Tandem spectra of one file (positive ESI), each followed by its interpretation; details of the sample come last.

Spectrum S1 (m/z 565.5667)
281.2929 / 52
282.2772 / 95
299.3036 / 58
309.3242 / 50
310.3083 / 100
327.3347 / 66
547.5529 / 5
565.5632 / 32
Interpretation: Tentatively N-[2-(hexadecanoylamino)ethyl]octadecanamide, CCCCCCCCCCCCCCCCCC(=O)NCCNC(=O)CCCCCCCCCCCCCCC or a related isomer (C36H72N2O2, [M+H]+). Likely class: Fatty Acyls. Estimated probability 0.64. RT 17.2 min. CE 27.
Peak formulas, by exact mass: m/z 281.2929 C18H37N2+; m/z 282.2772 C18H36NO+; m/z 299.3036 C18H39N2O+; m/z 309.3242 C20H41N2+; m/z 310.3083 C20H40NO+; m/z 327.3347 C20H43N2O+; m/z 547.5529 C36H71N2O+; m/z 565.5632 C36H73N2O2+ precursor
Possible structures for C36H72N2O2 [M+H]+ (probability): N-[2-(hexadecanoylamino)ethyl]octadecanamide, CCCCCCCCCCCCCCCCCC(=O)NCCNC(=O)CCCCCCCCCCCCCCC 0.64; none of these 0.36

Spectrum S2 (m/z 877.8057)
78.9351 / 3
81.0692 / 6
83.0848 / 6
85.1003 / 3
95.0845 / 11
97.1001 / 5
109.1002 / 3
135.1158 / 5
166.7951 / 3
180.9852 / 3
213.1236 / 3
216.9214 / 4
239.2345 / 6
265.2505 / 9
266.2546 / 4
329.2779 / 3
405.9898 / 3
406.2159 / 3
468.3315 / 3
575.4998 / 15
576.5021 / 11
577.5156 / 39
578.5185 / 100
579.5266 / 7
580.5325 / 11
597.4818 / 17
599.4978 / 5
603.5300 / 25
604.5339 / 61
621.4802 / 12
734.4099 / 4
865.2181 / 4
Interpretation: The ion is C55H106NO6+. The selected precursor is its M+1 isotope peak. RT 17.2 min. CE 27.

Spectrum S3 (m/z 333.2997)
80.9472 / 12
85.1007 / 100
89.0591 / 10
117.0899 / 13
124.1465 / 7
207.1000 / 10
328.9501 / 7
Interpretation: Best ion formula, uncertain: C19H41O4+. Estimated probability 0.58. RT 17.4 min. CE 27.
Peak formulas, by exact mass: m/z 85.1007 C6H13+; m/z 117.0899 C6H13O2+
Possible structures for C19H40O4 [M+H]+ (probability): 1-[1-(1-decoxypropan-2-yloxy)propan-2-yloxy]propan-2-ol, CCCCCCCCCCOCC(C)OCC(C)OCC(C)O 0.14; 2-[2-(2-tridecoxyethoxy)ethoxy]ethanol, CCCCCCCCCCCCCOCCOCCOCCO 0.12; none of these 0.74

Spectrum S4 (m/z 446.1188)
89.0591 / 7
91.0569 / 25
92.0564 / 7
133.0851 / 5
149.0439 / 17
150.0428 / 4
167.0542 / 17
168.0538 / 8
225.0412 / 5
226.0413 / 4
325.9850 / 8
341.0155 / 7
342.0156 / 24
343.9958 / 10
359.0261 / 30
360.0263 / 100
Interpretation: Reads as siloxane background ion. This scan alone may not settle the call. Estimated probability 0.93. RT 17.4 min. CE 27.

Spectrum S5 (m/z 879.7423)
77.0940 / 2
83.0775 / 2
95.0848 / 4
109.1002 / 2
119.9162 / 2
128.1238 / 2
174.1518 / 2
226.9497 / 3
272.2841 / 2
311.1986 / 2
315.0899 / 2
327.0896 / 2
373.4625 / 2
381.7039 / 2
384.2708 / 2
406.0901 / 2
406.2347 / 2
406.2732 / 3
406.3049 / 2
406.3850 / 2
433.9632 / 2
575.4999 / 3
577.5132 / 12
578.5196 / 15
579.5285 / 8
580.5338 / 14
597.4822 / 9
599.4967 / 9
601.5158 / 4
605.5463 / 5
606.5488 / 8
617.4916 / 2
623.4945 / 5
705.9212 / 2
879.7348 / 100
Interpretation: Likely formula C55H100O6 ([M+Na]+, ion C55H100NaO6+). This scan alone may not settle the call. Estimated probability 0.90. RT 17.2 min. CE 27.
Peak formulas, by exact mass: m/z 95.0848 C7H11+; m/z 109.1002 C8H13+; m/z 311.1986 C21H27O2+; m/z 406.3049 C25H42O4+•; m/z 575.4999 C37H67O4+; m/z 577.5132 C35H70NaO4+; m/z 579.5285 C35H72NaO4+; m/z 597.4822 C37H66NaO4+; m/z 599.4967 C37H68NaO4+; m/z 601.5158 C39H69O4+; m/z 879.7348 C55H100NaO6+ precursor

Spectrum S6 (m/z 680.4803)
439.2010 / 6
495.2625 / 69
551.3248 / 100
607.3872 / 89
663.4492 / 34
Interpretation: Likely Tris(2,4-di-tert-butylphenyl)phosphate, CC(C)(C)c1ccc(OP(=O)(Oc2ccc(C(C)(C)C)cc2C(C)(C)C)Oc2ccc(C(C)(C)C)cc2C(C)(C)C)c(C(C)(C)C)c1 or a close isomer (C42H63O4P, [M+NH4]+). Likely class: Organic phosphoric acids and derivatives. Estimated probability 0.76. RT 17.4 min. CE 27.
Peak formulas, by exact mass: m/z 439.2010 C26H32O4P+; m/z 495.2625 C30H40O4P+; m/z 551.3248 C34H48O4P+; m/z 607.3872 C38H56O4P+; m/z 663.4492 C42H64O4P+
Possible structures for C42H63O4P [M+NH4]+ (probability): Tris(2,4-di-tert-butylphenyl)phosphate, CC(C)(C)c1ccc(OP(=O)(Oc2ccc(C(C)(C)C)cc2C(C)(C)C)Oc2ccc(C(C)(C)C)cc2C(C)(C)C)c(C(C)(C)C)c1 0.41; tris(3,5-ditert-butylphenyl) phosphate, CC(C)(C)c1cc(OP(=O)(Oc2cc(C(C)(C)C)cc(C(C)(C)C)c2)Oc2cc(C(C)(C)C)cc(C(C)(C)C)c2)cc(C(C)(C)C)c1 0.04; none of these 0.55

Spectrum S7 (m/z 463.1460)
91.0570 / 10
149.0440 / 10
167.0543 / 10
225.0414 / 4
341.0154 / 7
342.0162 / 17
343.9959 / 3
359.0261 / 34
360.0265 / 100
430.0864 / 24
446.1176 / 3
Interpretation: Reads as siloxane background ion. This scan alone may not settle the call. Estimated probability 0.93. RT 17.1 min. CE 27.

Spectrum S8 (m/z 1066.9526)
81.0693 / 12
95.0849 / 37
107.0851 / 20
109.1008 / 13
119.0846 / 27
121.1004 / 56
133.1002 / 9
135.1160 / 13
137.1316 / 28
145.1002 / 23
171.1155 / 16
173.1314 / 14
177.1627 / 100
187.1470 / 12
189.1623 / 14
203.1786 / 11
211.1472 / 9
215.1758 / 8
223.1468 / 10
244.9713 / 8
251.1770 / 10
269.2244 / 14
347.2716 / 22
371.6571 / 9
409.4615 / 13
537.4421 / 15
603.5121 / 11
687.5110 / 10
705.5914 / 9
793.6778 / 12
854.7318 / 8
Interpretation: Low-mass fragments fit 173.1314 C13H17+, 171.1155 C13H15+, 145.1002 C11H13+, 137.1316 C10H17+, 135.1160 C10H15+, 133.1002 C10H13+, 121.1004 C9H13+, 119.0846 C9H11+, 109.1008 C8H13+, 107.0851 C8H11+, 95.0849 C7H11+, 81.0693 C6H9+. Formula: undetermined. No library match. RT 17.3 min. CE 27.

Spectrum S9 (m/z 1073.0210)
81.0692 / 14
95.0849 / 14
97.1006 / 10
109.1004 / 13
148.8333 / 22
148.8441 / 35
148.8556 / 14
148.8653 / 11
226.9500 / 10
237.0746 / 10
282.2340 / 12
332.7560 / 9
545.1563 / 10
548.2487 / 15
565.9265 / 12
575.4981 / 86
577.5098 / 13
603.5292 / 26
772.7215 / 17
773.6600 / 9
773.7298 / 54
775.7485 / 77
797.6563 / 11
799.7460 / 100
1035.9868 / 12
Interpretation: Low-mass fragments fit 109.1004 C8H13+, 97.1006 C7H13+, 95.0849 C7H11+, 81.0692 C6H9+. Formula: undetermined. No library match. RT 17.3 min. CE 27.

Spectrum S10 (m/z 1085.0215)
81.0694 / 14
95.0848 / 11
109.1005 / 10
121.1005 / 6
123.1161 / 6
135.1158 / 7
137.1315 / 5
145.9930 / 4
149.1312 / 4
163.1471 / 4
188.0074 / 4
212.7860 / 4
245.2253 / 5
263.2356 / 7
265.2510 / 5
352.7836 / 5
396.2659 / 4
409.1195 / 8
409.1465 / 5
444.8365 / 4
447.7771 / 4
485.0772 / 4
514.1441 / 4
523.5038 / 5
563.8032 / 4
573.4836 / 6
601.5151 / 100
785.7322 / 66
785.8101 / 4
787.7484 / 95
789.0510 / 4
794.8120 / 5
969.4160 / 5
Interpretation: Best ion formula, uncertain: C70H134NO6+. RT 17.2 min. CE 27.
Peak formulas, by exact mass: m/z 81.0694 C6H9+; m/z 95.0848 C7H11+; m/z 109.1005 C8H13+; m/z 121.1005 C9H13+; m/z 123.1161 C9H15+; m/z 135.1158 C10H15+; m/z 137.1315 C10H17+; m/z 163.1471 C12H19+; m/z 245.2253 C18H29+; m/z 263.2356 C18H31O+; m/z 265.2510 C18H33O+; m/z 601.5151 C39H69O4+; m/z 785.7322 C52H97O4+; m/z 787.7484 C52H99O4+

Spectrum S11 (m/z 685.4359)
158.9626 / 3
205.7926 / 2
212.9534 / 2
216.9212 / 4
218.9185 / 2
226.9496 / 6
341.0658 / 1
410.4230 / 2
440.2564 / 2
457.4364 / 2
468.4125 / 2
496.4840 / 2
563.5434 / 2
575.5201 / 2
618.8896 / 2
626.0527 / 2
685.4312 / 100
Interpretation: The ion is C42H63NaO4P+. This ion alone may not settle the call. RT 17.2 min. CE 27.

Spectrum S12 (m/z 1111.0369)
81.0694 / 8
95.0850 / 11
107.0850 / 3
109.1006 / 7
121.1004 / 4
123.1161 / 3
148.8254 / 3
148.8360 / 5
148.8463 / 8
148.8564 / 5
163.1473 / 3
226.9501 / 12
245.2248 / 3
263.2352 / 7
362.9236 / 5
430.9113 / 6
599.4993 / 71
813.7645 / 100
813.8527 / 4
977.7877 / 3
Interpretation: Best ion formula, uncertain: C72H136NO6+. RT 17.2 min. CE 27.
Peak formulas, by exact mass: m/z 81.0694 C6H9+; m/z 95.0850 C7H11+; m/z 109.1006 C8H13+; m/z 263.2352 C18H31O+; m/z 813.7645 C54H101O4+

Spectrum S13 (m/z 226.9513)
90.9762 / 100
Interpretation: Reads as salt cluster ion (C3HO4F3Na3+). This scan alone may not settle the call. Estimated probability 0.95. RT 17.3 min. CE 27.

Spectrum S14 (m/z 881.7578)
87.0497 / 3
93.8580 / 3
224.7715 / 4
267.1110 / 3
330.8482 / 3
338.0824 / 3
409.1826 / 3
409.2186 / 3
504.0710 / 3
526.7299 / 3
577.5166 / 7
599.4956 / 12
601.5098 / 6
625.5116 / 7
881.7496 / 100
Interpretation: The ion is C55H102NaO6+. This scan alone may not settle the call. RT 17.3 min. CE 27.

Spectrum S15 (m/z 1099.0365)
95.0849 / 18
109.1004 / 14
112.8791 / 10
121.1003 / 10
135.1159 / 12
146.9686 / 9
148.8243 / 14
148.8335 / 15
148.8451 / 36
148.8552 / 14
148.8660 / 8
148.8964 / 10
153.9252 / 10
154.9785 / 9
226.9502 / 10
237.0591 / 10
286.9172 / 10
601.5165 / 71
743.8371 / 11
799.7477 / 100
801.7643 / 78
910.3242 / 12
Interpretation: Best ion formula, uncertain: C71H136NO6+. RT 17.4 min. CE 27.
Peak formulas, by exact mass: m/z 95.0849 C7H11+; m/z 109.1004 C8H13+; m/z 121.1003 C9H13+; m/z 135.1159 C10H15+; m/z 799.7477 C53H99O4+; m/z 801.7643 C53H101O4+

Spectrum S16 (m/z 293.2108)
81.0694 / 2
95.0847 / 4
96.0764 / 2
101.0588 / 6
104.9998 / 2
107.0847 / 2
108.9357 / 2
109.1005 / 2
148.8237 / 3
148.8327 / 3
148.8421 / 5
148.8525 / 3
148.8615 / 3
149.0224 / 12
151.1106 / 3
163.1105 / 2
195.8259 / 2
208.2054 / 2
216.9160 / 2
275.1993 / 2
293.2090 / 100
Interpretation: Best ion formula, uncertain: C18H29O3+. RT 17.4 min. CE 27.

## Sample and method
Sample origin: Helicoverpa armigera
Instrument: Thermo Fusion Tribrid Orbitrap
Sample metadata: method: positive mode; material: whole larvae; treatment: artificial diet with rCanPI-7 protease inhibitor; medium: artificial diet; time: early response (0.5-6 h); chromatography: Reversed phase; ACQUITY UPLC HSS T3 (100 x 2.1mm,1.8um)
Study: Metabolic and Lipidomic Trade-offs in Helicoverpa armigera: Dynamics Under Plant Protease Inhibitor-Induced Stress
